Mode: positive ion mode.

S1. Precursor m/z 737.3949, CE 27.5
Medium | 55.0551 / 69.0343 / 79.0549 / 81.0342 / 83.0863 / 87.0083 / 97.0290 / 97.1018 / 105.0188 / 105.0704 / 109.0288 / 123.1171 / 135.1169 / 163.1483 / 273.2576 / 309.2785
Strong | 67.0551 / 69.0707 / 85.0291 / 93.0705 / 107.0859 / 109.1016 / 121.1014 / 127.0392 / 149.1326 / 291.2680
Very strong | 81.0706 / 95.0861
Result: Fragments with one fitting formula: 163.1483 C12H19+, 149.1326 C11H17+, 135.1169 C10H15+, 127.0392 C6H7O3+, 123.1171 C9H15+, 121.1014 C9H13+, 109.1016 C8H13+, 109.0288 C6H5O2+, 107.0859 C8H11+, 105.0704 C8H9+, 105.0188 C3H5O4+, 97.1018 C7H13+, 97.0290 C5H5O2+, 95.0861 C7H11+, 93.0705 C7H9+, 87.0083 C3H3O3+, 85.0291 C4H5O2+, 83.0863 C6H11+, 81.0706 C6H9+, 81.0342 C5H5O+, 79.0549 C6H7+. No confident formula. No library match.

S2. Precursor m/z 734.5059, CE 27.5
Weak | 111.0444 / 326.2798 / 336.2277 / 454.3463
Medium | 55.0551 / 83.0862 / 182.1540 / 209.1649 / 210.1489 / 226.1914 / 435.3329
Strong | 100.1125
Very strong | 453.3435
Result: Fragments with one fitting formula: 100.1125 C6H14N+, 83.0862 C6H11+. No confident formula. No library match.

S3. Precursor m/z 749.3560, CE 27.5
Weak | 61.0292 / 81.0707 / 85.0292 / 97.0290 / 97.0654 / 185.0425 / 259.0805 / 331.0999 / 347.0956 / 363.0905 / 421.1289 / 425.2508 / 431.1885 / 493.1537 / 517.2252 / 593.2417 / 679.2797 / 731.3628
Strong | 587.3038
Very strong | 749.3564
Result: Ion formula probably C33H58NaO17+. Class: Prenol lipids.
Peaks: m/z 749.3564 precursor; m/z 593.2417 C24H42NaO15+; m/z 587.3038 C27H48NaO12+; m/z 493.1537 C18H30NaO14+; m/z 363.0905 C12H20NaO11+; m/z 347.0956 C12H20NaO10+; m/z 331.0999 C12H20NaO9+; m/z 259.0805 C9H16NaO7+; m/z 185.0425 C6H10NaO5+; m/z 85.0292 C4H5O2+

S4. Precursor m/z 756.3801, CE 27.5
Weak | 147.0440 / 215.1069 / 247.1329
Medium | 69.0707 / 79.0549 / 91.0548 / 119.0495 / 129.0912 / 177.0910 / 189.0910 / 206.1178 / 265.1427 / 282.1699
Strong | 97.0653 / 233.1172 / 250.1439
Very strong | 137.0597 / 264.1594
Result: Formula candidates: C37H58NO15+, score 0.60. If right, neutral C37H54O15, [M+NH4]+. Assuming C37H58NO15+: fragments: 282.1699 C15H24NO4+, 264.1594 C15H22NO3+, 250.1439 C14H20NO3+, 247.1329 C15H19O3+, 233.1172 C14H17O3+, 206.1178 C12H16NO2+, 189.0910 C12H13O2+, 177.0910 C11H13O2+, 137.0597 C8H9O2+, 129.0912 C7H13O2+, 119.0495 C8H7O+, 97.0653 C6H9O+, 91.0548 C7H7+, 79.0549 C6H7+, 69.0707 C5H9+. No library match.

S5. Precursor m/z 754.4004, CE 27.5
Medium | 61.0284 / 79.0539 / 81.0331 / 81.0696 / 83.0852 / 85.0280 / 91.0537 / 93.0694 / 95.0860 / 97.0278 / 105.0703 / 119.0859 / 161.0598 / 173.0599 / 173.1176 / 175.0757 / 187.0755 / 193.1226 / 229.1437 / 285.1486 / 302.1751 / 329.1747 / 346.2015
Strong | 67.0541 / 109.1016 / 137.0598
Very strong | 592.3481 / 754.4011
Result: Precursor loses C6H10O5 to 592.3481. Fragments with one fitting formula: 173.1176 C9H17O3+, 119.0859 C9H11+, 109.1016 C8H13+, 105.0703 C8H9+, 95.0860 C7H11+, 79.0539 C6H7+, 67.0541 C5H7+, 61.0284 C2H5O2+. Formula candidates: C38H60NO14+, score 0.49. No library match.

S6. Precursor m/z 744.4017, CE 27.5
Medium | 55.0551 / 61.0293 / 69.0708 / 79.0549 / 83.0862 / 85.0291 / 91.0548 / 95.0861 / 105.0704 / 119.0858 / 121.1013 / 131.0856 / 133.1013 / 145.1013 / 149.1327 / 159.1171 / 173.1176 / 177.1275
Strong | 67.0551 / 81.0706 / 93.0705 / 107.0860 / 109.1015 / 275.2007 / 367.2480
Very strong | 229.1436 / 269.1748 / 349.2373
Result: Ion C33H62NO17+, likely [M+NH4]+ of C33H58O17; structure open.
Peaks: m/z 367.2480 C21H35O5+; m/z 349.2373 C21H33O4+; m/z 275.2007 C18H27O2+; m/z 269.1748 C15H25O4+; m/z 229.1436 C12H21O4+; m/z 177.1275 C12H17O+; m/z 173.1176 C9H17O3+; m/z 159.1171 C12H15+; m/z 149.1327 C11H17+; m/z 145.1013 C11H13+; m/z 133.1013 C10H13+; m/z 131.0856 C10H11+; m/z 121.1013 C9H13+; m/z 119.0858 C9H11+; m/z 109.1015 C8H13+; m/z 107.0860 C8H11+; m/z 105.0704 C8H9+; m/z 95.0861 C7H11+; m/z 93.0705 C7H9+; m/z 91.0548 C7H7+; m/z 85.0291 C4H5O2+; m/z 83.0862 C6H11+; m/z 81.0706 C6H9+; m/z 79.0549 C6H7+; m/z 69.0708 C5H9+; m/z 67.0551 C5H7+; m/z 61.0293 C2H5O2+; m/z 55.0551 C4H7+

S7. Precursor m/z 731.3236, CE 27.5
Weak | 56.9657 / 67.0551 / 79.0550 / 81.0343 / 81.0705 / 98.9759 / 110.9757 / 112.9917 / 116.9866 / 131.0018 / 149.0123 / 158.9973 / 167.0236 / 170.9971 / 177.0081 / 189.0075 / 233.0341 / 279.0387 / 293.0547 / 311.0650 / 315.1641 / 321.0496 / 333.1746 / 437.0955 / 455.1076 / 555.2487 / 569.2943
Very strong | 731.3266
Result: Fragments with one fitting formula: 81.0705 C6H9+, 79.0550 C6H7+. No confident formula. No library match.

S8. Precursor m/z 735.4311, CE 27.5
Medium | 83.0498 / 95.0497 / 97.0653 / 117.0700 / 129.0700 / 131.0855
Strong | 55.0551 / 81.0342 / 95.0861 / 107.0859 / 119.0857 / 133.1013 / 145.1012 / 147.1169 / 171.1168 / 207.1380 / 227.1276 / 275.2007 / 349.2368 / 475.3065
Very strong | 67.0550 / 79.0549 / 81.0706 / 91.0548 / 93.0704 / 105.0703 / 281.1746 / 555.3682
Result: Precursor loses C6H12O6 to 555.3682. Fragments with one fitting formula: 171.1168 C13H15+, 147.1169 C11H15+, 145.1012 C11H13+, 133.1013 C10H13+, 131.0855 C10H11+, 129.0700 C10H9+, 119.0857 C9H11+, 117.0700 C9H9+, 107.0859 C8H11+, 105.0703 C8H9+, 97.0653 C6H9O+, 95.0861 C7H11+, 95.0497 C6H7O+, 93.0704 C7H9+, 91.0548 C7H7+, 83.0498 C5H7O+, 81.0706 C6H9+, 81.0342 C5H5O+, 79.0549 C6H7+. Commonly read as 91.0548 (benzyl or tropylium), though other structures fit. No confident formula. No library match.

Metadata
Study organism: Boehmeria nivea
MS platform: Q Exactive
Project: Reference metabolome of Boehmeria nivea, several tissues, redundant spectra removed
